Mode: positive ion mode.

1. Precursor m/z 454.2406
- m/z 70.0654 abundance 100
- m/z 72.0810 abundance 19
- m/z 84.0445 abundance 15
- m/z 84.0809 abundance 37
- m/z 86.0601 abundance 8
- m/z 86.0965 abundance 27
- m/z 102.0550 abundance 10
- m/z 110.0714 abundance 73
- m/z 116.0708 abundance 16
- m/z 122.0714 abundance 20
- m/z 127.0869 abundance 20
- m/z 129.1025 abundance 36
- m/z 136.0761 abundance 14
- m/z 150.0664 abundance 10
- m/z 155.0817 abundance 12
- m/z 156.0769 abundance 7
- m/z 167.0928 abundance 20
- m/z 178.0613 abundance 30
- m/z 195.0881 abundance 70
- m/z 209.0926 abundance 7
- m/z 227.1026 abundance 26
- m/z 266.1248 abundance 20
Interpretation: Low-mass fragments fit 156.0769 C6H10N3O2+, 155.0817 C7H11N2O2+, 136.0761 C8H10NO+, 129.1025 C6H13N2O+, 127.0869 C6H11N2O+, 122.0714 C6H8N3+, 116.0708 C5H10NO2+, 110.0714 C5H8N3+, 102.0550 C4H8NO2+, 86.0965 C5H12N+, 86.0601 C4H8NO+, 84.0809 C5H10N+, 84.0445 C4H6NO+, 72.0810 C4H10N+, 70.0654 C4H8N+. Retention 0.6 min.

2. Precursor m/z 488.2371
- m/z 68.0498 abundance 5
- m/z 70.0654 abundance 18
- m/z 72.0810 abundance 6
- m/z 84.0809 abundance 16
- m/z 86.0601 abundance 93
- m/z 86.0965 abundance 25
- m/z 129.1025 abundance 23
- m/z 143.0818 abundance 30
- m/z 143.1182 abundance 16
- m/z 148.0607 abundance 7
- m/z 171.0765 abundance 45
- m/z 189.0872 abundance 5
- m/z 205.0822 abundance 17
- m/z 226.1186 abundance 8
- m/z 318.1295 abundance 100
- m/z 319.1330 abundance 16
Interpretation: [M+H]+ of C20H33N5O9; a weak lead is CC(C)CC(NC(=O)CN)C(=O)N1CC(O)CC1C(=O)NCC(=O)NC(CCC(=O)O)C(=O)O or something close to it. Estimated probability 0.51. Retention 1.0 min.
Candidates for C20H33N5O9 [M+H]+, with the chance of each: 41% CC(C)CC(NC(=O)CN)C(=O)N1CC(O)CC1C(=O)NCC(=O)NC(CCC(=O)O)C(=O)O; 4% CCC(C)C(NC(=O)CN)C(=O)N1CC(O)CC1C(=O)NCC(=O)NC(CCC(=O)O)C(=O)O (in silico); 55% none of these
Peak assignments: 318.1295: C12H20N3O7+ (loss of C8H14N2O2); 226.1186: C10H16N3O3+; 205.0822: C7H13N2O5+; 189.0872: C7H13N2O4+; 171.0765: C7H11N2O3+; 148.0607: C5H10NO4+; 143.1182: C7H15N2O+; 143.0818: C6H11N2O2+; 129.1025: C6H13N2O+; 86.0965: C5H12N+; 86.0601: C4H8NO+; 84.0809: C5H10N+; 72.0810: C4H10N+; 70.0654: C4H8N+; 68.0498: C4H6N+

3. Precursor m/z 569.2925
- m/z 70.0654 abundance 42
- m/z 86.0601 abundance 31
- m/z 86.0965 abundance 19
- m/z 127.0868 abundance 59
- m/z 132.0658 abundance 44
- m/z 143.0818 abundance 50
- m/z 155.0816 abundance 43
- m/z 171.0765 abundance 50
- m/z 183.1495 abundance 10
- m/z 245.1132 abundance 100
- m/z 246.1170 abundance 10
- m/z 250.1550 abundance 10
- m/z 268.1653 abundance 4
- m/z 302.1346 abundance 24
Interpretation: Tentative composition C25H41N6O9+. Estimated probability 0.65. Retention 1.1 min.
Candidates for C25H40N6O9 [M+H]+, with the chance of each: 14% CC(C)CC(NC(=O)C1CCCN1C(=O)CN)C(=O)NCC(=O)N1CC(O)CC1C(=O)N1CC(O)CC1C(=O)O (in silico); 86% none of these
Peak assignments: 302.1346: C12H20N3O6+; 268.1653: C13H22N3O3+; 250.1550: C13H20N3O2+; 245.1132: C10H17N2O5+; 183.1495: C10H19N2O+; 171.0765: C7H11N2O3+; 155.0816: C7H11N2O2+; 143.0818: C6H11N2O2+; 132.0658: C5H10NO3+; 127.0868: C6H11N2O+; 86.0965: C5H12N+; 86.0601: C4H8NO+; 70.0654: C4H8N+

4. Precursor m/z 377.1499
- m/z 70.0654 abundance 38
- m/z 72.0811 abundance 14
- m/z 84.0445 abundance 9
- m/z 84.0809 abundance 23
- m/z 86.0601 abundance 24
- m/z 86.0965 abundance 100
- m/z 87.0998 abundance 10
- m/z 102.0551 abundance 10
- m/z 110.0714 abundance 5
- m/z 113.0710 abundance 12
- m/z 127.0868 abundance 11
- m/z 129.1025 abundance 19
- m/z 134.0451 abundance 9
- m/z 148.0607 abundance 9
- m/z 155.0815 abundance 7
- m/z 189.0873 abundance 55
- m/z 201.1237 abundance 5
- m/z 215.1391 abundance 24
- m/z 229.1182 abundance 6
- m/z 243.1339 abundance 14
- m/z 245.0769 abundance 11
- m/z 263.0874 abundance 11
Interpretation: Candidate ion formulas, none certain: C22H21N2O4+, score 0.54. The first would be C22H20N2O4 as [M+H]+. Assuming C22H21N2O4+: assigned ions: 189.0873 C7H13N2O4+, 155.0815 C7H11N2O2+, 148.0607 C5H10NO4+, 134.0451 C4H8NO4+, 129.1025 C6H13N2O+, 127.0868 C6H11N2O+, 113.0710 C5H9N2O+, 102.0551 C4H8NO2+, 86.0965 C5H12N+, 86.0601 C4H8NO+, 84.0809 C5H10N+, 84.0445 C4H6NO+, 72.0811 C4H10N+, 70.0654 C4H8N+. Retention 0.4 min.

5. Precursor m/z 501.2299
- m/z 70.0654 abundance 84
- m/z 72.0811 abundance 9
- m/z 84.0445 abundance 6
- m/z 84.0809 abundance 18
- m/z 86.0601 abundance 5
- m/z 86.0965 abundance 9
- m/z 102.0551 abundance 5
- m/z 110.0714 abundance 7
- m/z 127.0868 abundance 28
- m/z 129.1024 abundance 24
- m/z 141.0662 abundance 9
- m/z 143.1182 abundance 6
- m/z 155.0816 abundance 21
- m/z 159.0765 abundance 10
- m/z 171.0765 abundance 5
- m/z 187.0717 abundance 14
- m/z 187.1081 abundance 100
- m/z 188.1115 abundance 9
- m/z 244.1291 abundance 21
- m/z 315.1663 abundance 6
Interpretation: Likely formula C20H32N6O9 ([M+H]+, ion C20H33N6O9+). Likely class: Polypeptides. Estimated probability 0.89. Retention 0.4 min.
Peak assignments: 244.1291: C10H18N3O4+; 187.1081: C8H15N2O3+; 187.0717: C7H11N2O4+; 171.0765: C7H11N2O3+; 159.0765: C6H11N2O3+; 155.0816: C7H11N2O2+; 143.1182: C7H15N2O+; 141.0662: C6H9N2O2+; 129.1024: C6H13N2O+; 127.0868: C6H11N2O+; 110.0714: C5H8N3+; 102.0551: C4H8NO2+; 86.0965: C5H12N+; 86.0601: C4H8NO+; 84.0809: C5H10N+; 84.0445: C4H6NO+; 72.0811: C4H10N+; 70.0654: C4H8N+

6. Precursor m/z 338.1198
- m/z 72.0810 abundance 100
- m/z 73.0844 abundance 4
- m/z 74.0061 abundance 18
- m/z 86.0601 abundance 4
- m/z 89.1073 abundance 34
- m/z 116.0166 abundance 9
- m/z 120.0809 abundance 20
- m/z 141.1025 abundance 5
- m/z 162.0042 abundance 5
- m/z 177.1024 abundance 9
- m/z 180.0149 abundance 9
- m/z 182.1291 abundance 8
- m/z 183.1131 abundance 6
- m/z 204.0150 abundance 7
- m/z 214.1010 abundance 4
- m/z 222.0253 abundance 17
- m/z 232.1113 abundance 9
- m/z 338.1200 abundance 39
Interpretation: Tentative composition C12H24N3O4S2+. Estimated probability 0.59. Retention 0.8 min.
Peak assignments: 338.1200: precursor; 232.1113: C9H18N3O2S+ (loss of C3H6O2S); 222.0253: C7H12NO3S2+ (loss of C5H12N2O); 214.1010: C9H16N3OS+ (loss of C3H8O3S); 204.0150: C7H10NO2S2+ (loss of C5H14N2O2); 183.1131: C9H15N2O2+ (loss of C3H9NO2S2); 182.1291: C9H16N3O+ (loss of C3H8O3S2); 180.0149: C5H10NO2S2+ (loss of C7H14N2O2); 177.1024: C10H13N2O+ (loss of C2H11NO3S2); 162.0042: C5H8NOS2+ (loss of C7H16N2O3); 141.1025: C7H13N2O+ (loss of C5H11NO3S2); 120.0809: C8H10N+; 116.0166: C4H6NOS+; 89.1073: C4H13N2+; 86.0601: C4H8NO+; 74.0061: C2H4NS+; 72.0810: C4H10N+

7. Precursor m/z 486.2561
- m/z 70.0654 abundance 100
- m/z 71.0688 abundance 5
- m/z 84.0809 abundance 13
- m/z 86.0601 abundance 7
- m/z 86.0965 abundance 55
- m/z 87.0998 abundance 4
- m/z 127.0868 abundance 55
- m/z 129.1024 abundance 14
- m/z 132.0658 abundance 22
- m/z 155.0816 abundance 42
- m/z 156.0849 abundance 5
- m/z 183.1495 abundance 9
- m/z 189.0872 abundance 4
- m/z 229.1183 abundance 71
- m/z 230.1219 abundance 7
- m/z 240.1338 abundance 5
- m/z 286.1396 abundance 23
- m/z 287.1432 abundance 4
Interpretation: Tentative composition C21H36N5O8+. Estimated probability 0.80. Retention 0.7 min.
Peak assignments: 286.1396: C12H20N3O5+; 240.1338: C11H18N3O3+; 229.1183: C10H17N2O4+; 189.0872: C7H13N2O4+; 183.1495: C10H19N2O+; 155.0816: C7H11N2O2+; 132.0658: C5H10NO3+; 129.1024: C6H13N2O+; 127.0868: C6H11N2O+; 86.0965: C5H12N+; 86.0601: C4H8NO+; 84.0809: C5H10N+; 70.0654: C4H8N+

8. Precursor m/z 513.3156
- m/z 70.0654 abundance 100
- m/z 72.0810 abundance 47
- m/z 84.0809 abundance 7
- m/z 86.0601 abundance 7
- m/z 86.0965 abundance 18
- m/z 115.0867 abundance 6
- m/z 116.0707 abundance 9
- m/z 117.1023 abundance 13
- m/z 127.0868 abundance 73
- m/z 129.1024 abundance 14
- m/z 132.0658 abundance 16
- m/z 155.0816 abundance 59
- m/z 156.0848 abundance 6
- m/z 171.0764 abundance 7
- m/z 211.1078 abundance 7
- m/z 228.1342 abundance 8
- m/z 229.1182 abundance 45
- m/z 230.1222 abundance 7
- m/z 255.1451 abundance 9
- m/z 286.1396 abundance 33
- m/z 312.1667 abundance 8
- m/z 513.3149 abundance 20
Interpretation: Low-mass fragments fit 171.0764 C7H11N2O3+, 155.0816 C7H11N2O2+, 132.0658 C5H10NO3+, 129.1024 C6H13N2O+, 127.0868 C6H11N2O+, 117.1023 C5H13N2O+, 116.0707 C5H10NO2+, 115.0867 C5H11N2O+, 86.0965 C5H12N+, 86.0601 C4H8NO+, 84.0809 C5H10N+, 72.0810 C4H10N+, 70.0654 C4H8N+. Retention 0.5 min.

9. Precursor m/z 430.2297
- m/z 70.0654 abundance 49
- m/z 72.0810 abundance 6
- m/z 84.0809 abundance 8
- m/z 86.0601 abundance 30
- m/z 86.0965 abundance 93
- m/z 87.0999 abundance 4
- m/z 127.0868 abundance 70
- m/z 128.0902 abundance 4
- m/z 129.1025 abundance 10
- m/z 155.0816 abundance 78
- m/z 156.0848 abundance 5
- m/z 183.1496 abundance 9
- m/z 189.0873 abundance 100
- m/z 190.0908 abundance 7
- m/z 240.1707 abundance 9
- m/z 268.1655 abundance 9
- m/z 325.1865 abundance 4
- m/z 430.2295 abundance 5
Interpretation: Likely formula C18H31N5O7 ([M+H]+, ion C18H32N5O7+). Estimated probability 0.73. Retention 0.7 min.
Candidates for C18H31N5O7 [M+H]+, with the chance of each: 7% CC(C)CC(NC(=O)C1CCCN1C(=O)CN)C(=O)NCC(=O)NC(CO)C(=O)O; 4% CCC(C)C(NC(=O)C1CCCN1C(=O)CN)C(=O)NCC(=O)NC(CO)C(=O)O; 89% none of these
Peak assignments: 430.2295: precursor; 325.1865: C15H25N4O4+ (loss of C3H7NO3); 268.1655: C13H22N3O3+ (loss of C5H10N2O4); 240.1707: C12H22N3O2+ (loss of C6H10N2O5); 189.0873: C7H13N2O4+; 183.1496: C10H19N2O+; 155.0816: C7H11N2O2+; 129.1025: C6H13N2O+; 127.0868: C6H11N2O+; 86.0965: C5H12N+; 86.0601: C4H8NO+; 84.0809: C5H10N+; 72.0810: C4H10N+; 70.0654: C4H8N+

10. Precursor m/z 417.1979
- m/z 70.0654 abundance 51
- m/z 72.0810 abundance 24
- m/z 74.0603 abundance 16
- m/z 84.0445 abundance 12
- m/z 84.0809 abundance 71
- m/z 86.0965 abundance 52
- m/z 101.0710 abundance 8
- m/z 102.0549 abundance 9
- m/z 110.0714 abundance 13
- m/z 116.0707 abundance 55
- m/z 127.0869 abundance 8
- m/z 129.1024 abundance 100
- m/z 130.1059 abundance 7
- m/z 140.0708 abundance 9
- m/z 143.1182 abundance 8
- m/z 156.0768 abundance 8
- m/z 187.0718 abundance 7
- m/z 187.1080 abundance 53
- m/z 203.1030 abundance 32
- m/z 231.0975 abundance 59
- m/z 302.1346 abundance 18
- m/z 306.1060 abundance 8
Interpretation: Tentative composition C17H29N4O8+. Estimated probability 0.66. Retention 0.5 min.
Candidates for C17H28N4O8 [M+H]+, with the chance of each: 5% CC(NC(=O)C(CCC(=O)O)NC(=O)C(N)C(C)O)C(=O)N1CCCC1C(=O)O (in silico); 3% CC(NC(=O)C(NC(=O)C(N)CCC(=O)O)C(C)O)C(=O)N1CCCC1C(=O)O (in silico); 3% NCCCCC(N)C(=O)NC(CC(C(=O)O)C(=O)O)C(=O)N1CCCC1C(=O)O (in silico); 89% none of these
Peak assignments: 302.1346: C12H20N3O6+ (loss of C5H9NO2); 231.0975: C9H15N2O5+ (loss of C8H14N2O3); 203.1030: C8H15N2O4+; 187.1080: C8H15N2O3+; 187.0718: C7H11N2O4+; 156.0768: C6H10N3O2+; 143.1182: C7H15N2O+; 140.0708: C7H10NO2+; 129.1024: C6H13N2O+; 127.0869: C6H11N2O+; 116.0707: C5H10NO2+; 110.0714: C5H8N3+; 102.0549: C4H8NO2+; 101.0710: C4H9N2O+; 86.0965: C5H12N+; 84.0809: C5H10N+; 84.0445: C4H6NO+; 74.0603: C3H8NO+; 72.0810: C4H10N+; 70.0654: C4H8N+

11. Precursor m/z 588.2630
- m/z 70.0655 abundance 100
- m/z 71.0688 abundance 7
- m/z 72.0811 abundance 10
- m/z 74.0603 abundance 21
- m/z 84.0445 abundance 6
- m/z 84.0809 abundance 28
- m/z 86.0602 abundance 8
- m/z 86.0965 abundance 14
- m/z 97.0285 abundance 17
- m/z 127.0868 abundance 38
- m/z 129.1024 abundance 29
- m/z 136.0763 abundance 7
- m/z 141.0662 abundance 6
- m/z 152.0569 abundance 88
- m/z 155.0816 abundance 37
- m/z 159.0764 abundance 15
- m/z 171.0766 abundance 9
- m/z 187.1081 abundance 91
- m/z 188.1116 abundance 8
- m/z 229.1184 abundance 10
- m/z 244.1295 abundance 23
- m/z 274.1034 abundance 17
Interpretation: Low-mass fragments fit 171.0766 C7H11N2O3+, 159.0764 C6H11N2O3+, 155.0816 C7H11N2O2+, 141.0662 C6H9N2O2+, 136.0763 C8H10NO+, 129.1024 C6H13N2O+, 127.0868 C6H11N2O+, 97.0285 C5H5O2+, 86.0965 C5H12N+, 86.0602 C4H8NO+, 84.0809 C5H10N+, 84.0445 C4H6NO+, 74.0603 C3H8NO+, 72.0811 C4H10N+, 70.0655 C4H8N+. Retention 0.4 min.

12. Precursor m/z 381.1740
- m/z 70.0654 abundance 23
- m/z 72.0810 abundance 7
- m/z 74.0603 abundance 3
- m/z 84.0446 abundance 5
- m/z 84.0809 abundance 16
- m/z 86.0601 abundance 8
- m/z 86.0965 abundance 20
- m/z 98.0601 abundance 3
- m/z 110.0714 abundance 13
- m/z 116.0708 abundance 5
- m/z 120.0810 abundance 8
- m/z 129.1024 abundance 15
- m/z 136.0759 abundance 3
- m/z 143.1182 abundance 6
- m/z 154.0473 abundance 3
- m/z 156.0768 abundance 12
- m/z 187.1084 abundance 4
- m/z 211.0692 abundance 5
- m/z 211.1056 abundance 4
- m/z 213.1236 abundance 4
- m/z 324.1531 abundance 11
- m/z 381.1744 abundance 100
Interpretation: Likely formula C15H26N4O6 ([M+Na]+, ion C15H26N4NaO6+). Another ion of the same compound would help confirm this. Estimated probability 0.88. Retention 0.6 min.
Peak assignments: 381.1744: precursor; 324.1531: C13H23N3NaO5+ (loss of C2H3NO); 213.1236: C10H17N2O3+ (loss of C5H9N2NaO3); 211.1056: C8H16N2NaO3+ (loss of C7H10N2O3); 211.0692: C7H12N2NaO4+ (loss of C8H14N2O2); 187.1084: C8H15N2O3+ (loss of C7H11N2NaO3); 156.0768: C6H10N3O2+; 154.0473: C5H9NNaO3+; 143.1182: C7H15N2O+; 136.0759: C8H10NO+; 129.1024: C6H13N2O+; 120.0810: C8H10N+; 116.0708: C5H10NO2+; 110.0714: C5H8N3+; 98.0601: C5H8NO+; 86.0965: C5H12N+; 86.0601: C4H8NO+; 84.0809: C5H10N+; 84.0446: C4H6NO+; 74.0603: C3H8NO+; 72.0810: C4H10N+; 70.0654: C4H8N+

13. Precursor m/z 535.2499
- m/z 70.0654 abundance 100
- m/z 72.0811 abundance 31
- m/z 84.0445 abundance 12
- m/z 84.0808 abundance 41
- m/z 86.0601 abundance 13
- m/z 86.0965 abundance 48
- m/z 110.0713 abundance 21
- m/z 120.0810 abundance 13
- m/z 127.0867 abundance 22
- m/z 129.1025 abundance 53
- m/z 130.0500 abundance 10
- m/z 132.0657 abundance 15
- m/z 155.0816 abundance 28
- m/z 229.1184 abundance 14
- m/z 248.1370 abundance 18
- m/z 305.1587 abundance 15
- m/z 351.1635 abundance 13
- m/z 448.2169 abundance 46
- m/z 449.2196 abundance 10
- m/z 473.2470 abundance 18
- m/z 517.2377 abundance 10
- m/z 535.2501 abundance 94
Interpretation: Likely formula C22H36N6O8 ([M+Na]+, ion C22H36N6NaO8+). Another ion of the same compound would help confirm this. Estimated probability 0.72. Retention 0.7 min.
Peak assignments: 535.2501: precursor; 517.2377: C22H34N6NaO7+ (loss of H2O); 473.2470: C21H34N6NaO5+ (loss of CH2O3); 448.2169: C19H31N5NaO6+ (loss of C3H5NO2); 248.1370: C11H19N3NaO2+; 155.0816: C7H11N2O2+; 132.0657: C5H10NO3+; 130.0500: C5H8NO3+; 129.1025: C6H13N2O+; 127.0867: C6H11N2O+; 120.0810: C8H10N+; 110.0713: C5H8N3+; 86.0965: C5H12N+; 86.0601: C4H8NO+; 84.0808: C5H10N+; 84.0445: C4H6NO+; 72.0811: C4H10N+; 70.0654: C4H8N+

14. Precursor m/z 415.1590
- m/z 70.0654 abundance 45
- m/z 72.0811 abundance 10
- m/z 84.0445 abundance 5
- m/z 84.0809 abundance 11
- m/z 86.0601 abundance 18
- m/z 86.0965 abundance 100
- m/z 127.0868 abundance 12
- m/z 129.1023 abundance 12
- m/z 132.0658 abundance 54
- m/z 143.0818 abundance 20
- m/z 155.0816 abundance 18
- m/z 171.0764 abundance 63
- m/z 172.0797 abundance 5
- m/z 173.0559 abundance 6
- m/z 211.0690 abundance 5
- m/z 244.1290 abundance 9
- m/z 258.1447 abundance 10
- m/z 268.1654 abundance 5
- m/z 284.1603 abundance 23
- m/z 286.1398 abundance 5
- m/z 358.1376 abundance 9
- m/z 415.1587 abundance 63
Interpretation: Likely formula C18H24N4O6 ([M+Na]+, ion C18H24N4NaO6+). Another ion of the same compound would help confirm this. Estimated probability 0.85. Retention 1.1 min.
Peak assignments: 415.1587: precursor; 358.1376: C16H21N3NaO5+ (loss of C2H3NO); 286.1398: C12H20N3O5+ (loss of C6H4NNaO); 284.1603: C13H22N3O4+ (loss of C5H2NNaO2); 268.1654: C13H22N3O3+ (loss of C5H2NNaO3); 258.1447: C11H20N3O4+ (loss of C7H4NNaO2); 244.1290: C10H18N3O4+ (loss of C8H6NNaO2); 211.0690: C7H12N2NaO4+; 173.0559: C6H9N2O4+; 171.0764: C7H11N2O3+; 155.0816: C7H11N2O2+; 143.0818: C6H11N2O2+; 132.0658: C5H10NO3+; 129.1023: C6H13N2O+; 127.0868: C6H11N2O+; 86.0965: C5H12N+; 86.0601: C4H8NO+; 84.0809: C5H10N+; 84.0445: C4H6NO+; 72.0811: C4H10N+; 70.0654: C4H8N+

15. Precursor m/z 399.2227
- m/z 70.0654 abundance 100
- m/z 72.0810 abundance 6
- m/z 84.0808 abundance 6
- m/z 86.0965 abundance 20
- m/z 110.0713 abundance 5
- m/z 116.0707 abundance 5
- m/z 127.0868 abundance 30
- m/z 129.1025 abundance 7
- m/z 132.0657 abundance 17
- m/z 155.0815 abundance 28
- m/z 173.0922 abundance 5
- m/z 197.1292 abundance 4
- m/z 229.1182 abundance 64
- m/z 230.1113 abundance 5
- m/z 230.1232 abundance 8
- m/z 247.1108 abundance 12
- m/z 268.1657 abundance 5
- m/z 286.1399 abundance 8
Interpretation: Tentative composition C18H31N4O6+. Estimated probability 0.51. Retention 1.1 min.
Peak assignments: 286.1399: C12H20N3O5+ (loss of C6H11NO); 268.1657: C13H22N3O3+ (loss of C5H9NO3); 229.1182: C10H17N2O4+ (loss of C8H14N2O2); 197.1292: C10H17N2O2+; 173.0922: C7H13N2O3+; 155.0815: C7H11N2O2+; 132.0657: C5H10NO3+; 129.1025: C6H13N2O+; 127.0868: C6H11N2O+; 116.0707: C5H10NO2+; 110.0713: C5H8N3+; 86.0965: C5H12N+; 84.0808: C5H10N+; 72.0810: C4H10N+; 70.0654: C4H8N+

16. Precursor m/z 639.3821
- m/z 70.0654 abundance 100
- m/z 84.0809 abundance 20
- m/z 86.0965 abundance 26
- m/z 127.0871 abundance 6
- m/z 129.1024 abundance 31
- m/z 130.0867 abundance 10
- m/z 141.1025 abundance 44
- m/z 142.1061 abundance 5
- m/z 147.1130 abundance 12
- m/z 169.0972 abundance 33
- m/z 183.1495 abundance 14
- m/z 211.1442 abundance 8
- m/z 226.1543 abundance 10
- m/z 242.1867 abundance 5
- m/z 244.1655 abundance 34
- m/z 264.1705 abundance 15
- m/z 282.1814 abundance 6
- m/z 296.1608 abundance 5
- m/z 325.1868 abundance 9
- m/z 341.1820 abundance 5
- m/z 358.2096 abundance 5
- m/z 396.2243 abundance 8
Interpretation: [M+H]+ of C29H50N8O8; a weak lead is CC(C)CC(NC(=O)C1CCCN1C(=O)C(C)N)C(=O)NC(CC(N)=O)C(=O)N1CCCC1C(=O)NC(CCCCN)C(=O)O or something close to it. Estimated probability 0.52. Retention 0.6 min.
Candidates for C29H50N8O8 [M+H]+, with the chance of each: 35% CC(C)CC(NC(=O)C1CCCN1C(=O)C(C)N)C(=O)NC(CC(N)=O)C(=O)N1CCCC1C(=O)NC(CCCCN)C(=O)O; 65% none of these
Peak assignments: 396.2243: C18H30N5O5+; 358.2096: C15H28N5O5+; 282.1814: C14H24N3O3+; 264.1705: C14H22N3O2+; 244.1655: C11H22N3O3+; 242.1867: C12H24N3O2+; 226.1543: C11H20N3O2+; 211.1442: C11H19N2O2+; 183.1495: C10H19N2O+; 169.0972: C8H13N2O2+; 147.1130: C6H15N2O2+; 141.1025: C7H13N2O+; 130.0867: C6H12NO2+; 129.1024: C6H13N2O+; 127.0871: C6H11N2O+; 86.0965: C5H12N+; 84.0809: C5H10N+; 70.0654: C4H8N+

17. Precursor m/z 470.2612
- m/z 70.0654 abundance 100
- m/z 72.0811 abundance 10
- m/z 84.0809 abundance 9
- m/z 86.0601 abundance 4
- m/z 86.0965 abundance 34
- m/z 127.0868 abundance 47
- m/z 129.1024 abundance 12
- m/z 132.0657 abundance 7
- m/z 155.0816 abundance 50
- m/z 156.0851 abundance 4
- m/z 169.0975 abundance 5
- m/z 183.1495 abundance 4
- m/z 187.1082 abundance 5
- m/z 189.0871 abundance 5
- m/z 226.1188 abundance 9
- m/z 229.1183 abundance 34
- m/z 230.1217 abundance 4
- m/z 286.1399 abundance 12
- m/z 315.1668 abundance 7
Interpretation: Likely formula C21H35N5O7 ([M+H]+, ion C21H36N5O7+). Estimated probability 0.80. Retention 1.0 min.
Peak assignments: 315.1668: C13H23N4O5+ (loss of C8H13NO2); 286.1399: C12H20N3O5+ (loss of C9H16N2O2); 229.1183: C10H17N2O4+; 226.1188: C10H16N3O3+; 189.0871: C7H13N2O4+; 187.1082: C8H15N2O3+; 183.1495: C10H19N2O+; 169.0975: C8H13N2O2+; 155.0816: C7H11N2O2+; 132.0657: C5H10NO3+; 129.1024: C6H13N2O+; 127.0868: C6H11N2O+; 86.0965: C5H12N+; 86.0601: C4H8NO+; 84.0809: C5H10N+; 72.0811: C4H10N+; 70.0654: C4H8N+

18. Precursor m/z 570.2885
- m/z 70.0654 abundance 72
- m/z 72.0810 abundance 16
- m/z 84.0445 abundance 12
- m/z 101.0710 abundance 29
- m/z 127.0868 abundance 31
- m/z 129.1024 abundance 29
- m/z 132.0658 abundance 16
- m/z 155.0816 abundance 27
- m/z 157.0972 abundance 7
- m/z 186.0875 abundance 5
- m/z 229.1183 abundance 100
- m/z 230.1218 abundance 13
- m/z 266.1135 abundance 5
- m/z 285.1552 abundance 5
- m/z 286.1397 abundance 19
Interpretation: Low-mass fragments fit 157.0972 C7H13N2O2+, 155.0816 C7H11N2O2+, 132.0658 C5H10NO3+, 129.1024 C6H13N2O+, 127.0868 C6H11N2O+, 101.0710 C4H9N2O+, 84.0445 C4H6NO+, 72.0810 C4H10N+, 70.0654 C4H8N+. Retention 0.6 min.

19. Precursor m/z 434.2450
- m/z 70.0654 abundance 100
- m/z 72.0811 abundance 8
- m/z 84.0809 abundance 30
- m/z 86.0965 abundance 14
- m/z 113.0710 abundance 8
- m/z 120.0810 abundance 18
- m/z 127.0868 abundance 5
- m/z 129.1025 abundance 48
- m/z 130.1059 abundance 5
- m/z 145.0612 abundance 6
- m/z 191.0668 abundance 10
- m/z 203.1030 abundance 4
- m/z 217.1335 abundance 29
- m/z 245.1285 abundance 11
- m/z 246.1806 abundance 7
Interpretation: Candidate ion formulas, none certain: C26H32N3O3+, score 0.14. Low-mass fragments fit 145.0612 C5H9N2O3+, 129.1025 C6H13N2O+, 120.0810 C8H10N+, 113.0710 C5H9N2O+, 86.0965 C5H12N+, 84.0809 C5H10N+, 72.0811 C4H10N+, 70.0654 C4H8N+. Retention 0.8 min.

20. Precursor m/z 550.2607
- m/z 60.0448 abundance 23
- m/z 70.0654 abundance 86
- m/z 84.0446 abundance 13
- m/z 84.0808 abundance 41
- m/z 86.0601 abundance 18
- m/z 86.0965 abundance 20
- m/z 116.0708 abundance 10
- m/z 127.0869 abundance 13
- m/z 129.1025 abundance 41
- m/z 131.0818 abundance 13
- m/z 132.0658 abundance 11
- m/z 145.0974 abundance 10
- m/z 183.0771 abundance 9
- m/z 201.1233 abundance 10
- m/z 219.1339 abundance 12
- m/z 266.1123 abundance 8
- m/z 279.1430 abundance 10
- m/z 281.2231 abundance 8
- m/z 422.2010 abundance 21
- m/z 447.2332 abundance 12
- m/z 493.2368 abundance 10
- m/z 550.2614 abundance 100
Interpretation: Likely formula C22H37N7O8 ([M+Na]+, ion C22H37N7NaO8+). Another ion of the same compound would help confirm this. Estimated probability 0.89. Retention 0.7 min.
Peak assignments: 550.2614: precursor; 493.2368: C20H34N6NaO7+ (loss of C2H3NO); 447.2332: C19H32N6NaO5+ (loss of C3H5NO3); 201.1233: C9H17N2O3+; 183.0771: C8H11N2O3+; 145.0974: C6H13N2O2+; 132.0658: C5H10NO3+; 131.0818: C5H11N2O2+; 129.1025: C6H13N2O+; 127.0869: C6H11N2O+; 116.0708: C5H10NO2+; 86.0965: C5H12N+; 86.0601: C4H8NO+; 84.0808: C5H10N+; 84.0446: C4H6NO+; 70.0654: C4H8N+; 60.0448: C2H6NO+

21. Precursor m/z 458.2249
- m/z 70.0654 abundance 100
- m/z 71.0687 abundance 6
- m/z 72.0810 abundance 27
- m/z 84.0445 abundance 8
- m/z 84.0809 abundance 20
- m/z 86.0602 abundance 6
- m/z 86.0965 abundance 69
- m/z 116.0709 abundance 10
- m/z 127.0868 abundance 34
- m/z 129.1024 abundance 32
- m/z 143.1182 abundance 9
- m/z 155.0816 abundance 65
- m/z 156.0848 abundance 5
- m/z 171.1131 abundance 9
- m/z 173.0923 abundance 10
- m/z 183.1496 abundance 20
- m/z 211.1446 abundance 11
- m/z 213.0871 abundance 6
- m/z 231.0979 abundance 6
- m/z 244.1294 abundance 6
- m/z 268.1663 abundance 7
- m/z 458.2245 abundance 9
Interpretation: Tentative composition C19H32N5O8+. This scan alone may not settle the call. Estimated probability 0.73. Retention 0.9 min.
Peak assignments: 458.2245: precursor; 268.1663: C13H22N3O3+ (loss of C6H10N2O5); 244.1294: C10H18N3O4+; 231.0979: C9H15N2O5+; 213.0871: C9H13N2O4+; 211.1446: C11H19N2O2+; 183.1496: C10H19N2O+; 173.0923: C7H13N2O3+; 171.1131: C8H15N2O2+; 155.0816: C7H11N2O2+; 143.1182: C7H15N2O+; 129.1024: C6H13N2O+; 127.0868: C6H11N2O+; 116.0709: C5H10NO2+; 86.0965: C5H12N+; 86.0602: C4H8NO+; 84.0809: C5H10N+; 84.0445: C4H6NO+; 72.0810: C4H10N+; 70.0654: C4H8N+

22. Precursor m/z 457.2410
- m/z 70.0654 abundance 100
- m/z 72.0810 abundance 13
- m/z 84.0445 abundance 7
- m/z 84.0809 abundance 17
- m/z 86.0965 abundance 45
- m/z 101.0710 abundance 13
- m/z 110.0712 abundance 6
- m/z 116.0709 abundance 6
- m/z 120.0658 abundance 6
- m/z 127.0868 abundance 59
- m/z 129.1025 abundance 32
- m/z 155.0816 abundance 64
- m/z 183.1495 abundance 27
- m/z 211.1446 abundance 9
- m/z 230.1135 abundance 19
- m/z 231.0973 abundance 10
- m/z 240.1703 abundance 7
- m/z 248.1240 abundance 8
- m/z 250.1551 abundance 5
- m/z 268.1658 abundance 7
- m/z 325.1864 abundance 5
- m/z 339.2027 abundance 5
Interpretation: Tentative composition C19H33N6O7+. This spectrum alone may not be enough to confirm it. Estimated probability 0.56. Retention 0.7 min.
Peak assignments: 339.2027: C16H27N4O4+ (loss of C3H6N2O3); 325.1864: C15H25N4O4+ (loss of C4H8N2O3); 268.1658: C13H22N3O3+ (loss of C6H11N3O4); 250.1551: C13H20N3O2+; 248.1240: C9H18N3O5+; 240.1703: C12H22N3O2+; 231.0973: C9H15N2O5+; 230.1135: C9H16N3O4+; 211.1446: C11H19N2O2+; 183.1495: C10H19N2O+; 155.0816: C7H11N2O2+; 129.1025: C6H13N2O+; 127.0868: C6H11N2O+; 120.0658: C4H10NO3+; 116.0709: C5H10NO2+; 110.0712: C5H8N3+; 101.0710: C4H9N2O+; 86.0965: C5H12N+; 84.0809: C5H10N+; 84.0445: C4H6NO+; 72.0810: C4H10N+; 70.0654: C4H8N+

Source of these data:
Organism or sample type: Clostridium sporogenes
Instrument: Q Exactive
Preparation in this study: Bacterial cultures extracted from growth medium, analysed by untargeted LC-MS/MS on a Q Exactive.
Run details: strain: G000007625 | Clostridium sporogenes ATCC 15579; treatment: bile acids added; time: 72 h; material: bacterial culture
Project: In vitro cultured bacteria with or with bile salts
